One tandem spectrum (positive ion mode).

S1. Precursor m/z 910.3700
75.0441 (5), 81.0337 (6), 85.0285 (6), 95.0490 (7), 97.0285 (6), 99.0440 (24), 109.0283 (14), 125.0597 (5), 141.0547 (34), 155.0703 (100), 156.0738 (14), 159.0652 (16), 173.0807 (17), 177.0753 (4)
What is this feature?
Small ions: 141.0547 C7H9O3+, 85.0285 C4H5O2+, 81.0337 C5H5O+. Formula: undetermined. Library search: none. Observed at 5.3 min.

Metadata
Organism or sample type: Homo sapiens
MS platform: Q Exactive
Preparation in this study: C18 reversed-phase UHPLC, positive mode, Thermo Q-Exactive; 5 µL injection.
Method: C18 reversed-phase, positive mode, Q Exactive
Time: 10:00
Study: SEED - - part 1 Jan 2018
Repository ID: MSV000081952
